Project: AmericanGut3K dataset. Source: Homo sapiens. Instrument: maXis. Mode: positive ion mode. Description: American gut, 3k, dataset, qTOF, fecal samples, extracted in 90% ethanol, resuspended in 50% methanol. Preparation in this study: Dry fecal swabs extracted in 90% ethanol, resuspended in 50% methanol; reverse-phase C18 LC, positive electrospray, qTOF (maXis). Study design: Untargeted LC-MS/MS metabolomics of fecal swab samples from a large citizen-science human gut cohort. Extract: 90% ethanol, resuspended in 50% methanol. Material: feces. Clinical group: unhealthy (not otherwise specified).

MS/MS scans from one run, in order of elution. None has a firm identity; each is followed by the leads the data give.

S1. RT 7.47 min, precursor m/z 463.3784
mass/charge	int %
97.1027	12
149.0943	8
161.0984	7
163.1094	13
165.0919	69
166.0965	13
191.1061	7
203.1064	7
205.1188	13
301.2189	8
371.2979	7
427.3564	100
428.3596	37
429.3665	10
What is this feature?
The ion is C29H51O4+. This scan alone may not settle the call. (p = 0.95)

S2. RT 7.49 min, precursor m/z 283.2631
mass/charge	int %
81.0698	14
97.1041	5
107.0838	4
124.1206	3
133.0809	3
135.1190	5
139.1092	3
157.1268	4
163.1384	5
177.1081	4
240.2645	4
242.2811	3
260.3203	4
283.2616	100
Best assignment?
C18H35O2+; most likely C18H34O2 as [M+H]+. No structure assigned.

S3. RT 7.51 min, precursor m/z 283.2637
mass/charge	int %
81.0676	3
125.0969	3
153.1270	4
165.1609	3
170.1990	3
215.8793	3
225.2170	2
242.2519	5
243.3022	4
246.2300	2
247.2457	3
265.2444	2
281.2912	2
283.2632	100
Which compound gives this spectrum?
Assigned ions: 153.1270 C10H17O+, 125.0969 C8H13O+. Best ion formula, uncertain: C18H35O2+.

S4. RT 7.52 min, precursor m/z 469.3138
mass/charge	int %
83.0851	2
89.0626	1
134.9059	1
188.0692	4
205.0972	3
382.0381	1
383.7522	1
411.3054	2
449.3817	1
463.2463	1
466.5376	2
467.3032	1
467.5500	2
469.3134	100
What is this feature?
Best ion formula, uncertain: C26H45O7+. This scan alone may not settle the call.

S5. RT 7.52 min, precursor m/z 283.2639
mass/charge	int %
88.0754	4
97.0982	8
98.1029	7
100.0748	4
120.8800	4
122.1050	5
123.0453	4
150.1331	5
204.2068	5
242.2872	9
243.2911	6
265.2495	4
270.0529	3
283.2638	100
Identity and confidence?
C18H35O2+; most likely C18H34O2 as [M+H]+. No structure assigned.

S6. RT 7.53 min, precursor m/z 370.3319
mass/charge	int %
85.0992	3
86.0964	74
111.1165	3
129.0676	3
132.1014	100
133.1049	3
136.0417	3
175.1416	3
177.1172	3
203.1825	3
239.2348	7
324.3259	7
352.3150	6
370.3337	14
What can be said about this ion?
Peaks explained: 324.3259 C21H42NO+, 132.1014 C6H14NO2+, 86.0964 C5H12N+. Tentatively Leu-C16:0, CCCCCCCCCCCCCCCC(=O)NC(CC(C)C)C(=O)O or a related isomer (C22H43NO3, [M+H]+). Class: Carboxylic acids and derivatives. (p = 0.50).
Chance of each structure for C22H43NO3 [M+H]+: 40% Leu-C16:0, CCCCCCCCCCCCCCCC(=O)NC(CC(C)C)C(=O)O; 15% N-Palmitoyl isoleucine, CCCCCCCCCCCCCCCC(=O)NC(C(=O)O)C(C)CC; 45% none of these

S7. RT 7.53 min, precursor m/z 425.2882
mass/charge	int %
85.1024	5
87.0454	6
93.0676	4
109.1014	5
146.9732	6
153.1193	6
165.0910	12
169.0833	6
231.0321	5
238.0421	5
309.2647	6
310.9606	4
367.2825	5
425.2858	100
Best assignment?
Best ion formula, uncertain: C22H42NaO6+. This scan alone may not settle the call.

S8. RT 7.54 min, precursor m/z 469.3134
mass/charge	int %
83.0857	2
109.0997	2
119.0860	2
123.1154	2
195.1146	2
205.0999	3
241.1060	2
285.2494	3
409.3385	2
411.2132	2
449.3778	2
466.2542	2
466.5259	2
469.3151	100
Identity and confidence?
Best ion formula, uncertain: C26H45O7+. This scan alone may not settle the call.

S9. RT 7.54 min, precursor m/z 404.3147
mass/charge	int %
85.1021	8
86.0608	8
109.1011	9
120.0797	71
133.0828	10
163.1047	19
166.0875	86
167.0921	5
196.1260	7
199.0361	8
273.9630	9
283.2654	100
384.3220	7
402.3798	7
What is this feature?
The ion is C25H42NO3+. This scan alone may not settle the call.

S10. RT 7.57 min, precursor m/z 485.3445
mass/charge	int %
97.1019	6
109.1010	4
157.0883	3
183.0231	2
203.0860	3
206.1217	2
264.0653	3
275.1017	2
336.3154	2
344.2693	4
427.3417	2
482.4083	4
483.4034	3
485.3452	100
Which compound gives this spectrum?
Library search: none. Formula: undetermined. Low-mass fragments fit 109.1010 C8H13+, 97.1019 C7H13+.

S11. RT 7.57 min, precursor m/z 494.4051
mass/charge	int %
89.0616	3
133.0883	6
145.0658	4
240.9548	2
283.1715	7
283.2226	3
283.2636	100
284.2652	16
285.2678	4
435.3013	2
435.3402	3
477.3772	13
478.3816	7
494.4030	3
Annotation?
The ion is C26H56NO7+. Some main peaks are unassigned, so the spectrum may be mixed.

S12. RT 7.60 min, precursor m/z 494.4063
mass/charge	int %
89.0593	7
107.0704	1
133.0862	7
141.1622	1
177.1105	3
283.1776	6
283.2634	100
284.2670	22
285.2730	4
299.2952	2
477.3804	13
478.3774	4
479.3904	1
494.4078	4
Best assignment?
The ion is C26H56NO7+. Some main peaks are unassigned, so the spectrum may be mixed.

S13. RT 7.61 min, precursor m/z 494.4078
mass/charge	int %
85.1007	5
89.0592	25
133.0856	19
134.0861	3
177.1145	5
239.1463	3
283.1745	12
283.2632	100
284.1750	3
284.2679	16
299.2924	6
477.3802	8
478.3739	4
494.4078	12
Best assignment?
Peaks explained: 477.3802 C26H53O7+, 299.2924 C19H39O2+, 283.1745 C12H27O7+, 85.1007 C6H13+. The ion is C26H56NO7+. Some main peaks are unassigned, so the spectrum may be mixed.

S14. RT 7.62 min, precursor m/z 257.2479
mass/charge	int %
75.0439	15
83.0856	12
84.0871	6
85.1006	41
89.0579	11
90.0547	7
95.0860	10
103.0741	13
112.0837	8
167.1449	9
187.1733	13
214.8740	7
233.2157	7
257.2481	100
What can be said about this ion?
C16H33O2+; most likely C16H32O2 as [M+H]+. No structure assigned.

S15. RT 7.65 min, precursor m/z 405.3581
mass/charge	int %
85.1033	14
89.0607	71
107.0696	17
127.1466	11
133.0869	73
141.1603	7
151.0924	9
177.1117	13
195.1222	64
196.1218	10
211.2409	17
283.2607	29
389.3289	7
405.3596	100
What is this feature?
C23H49O5+; most likely C23H48O5 as [M+H]+. No structure assigned. This scan alone may not settle the call. (p = 0.73).
Chance of each structure for C23H48O5 [M+H]+: 37% 2-[2-[2-(2-pentadecoxyethoxy)ethoxy]ethoxy]ethanol, CCCCCCCCCCCCCCCOCCOCCOCCOCCO; 3% CC(C)CCCC(C)CCCC(C)CCOCCOCCOCCOCCO; 60% none of these
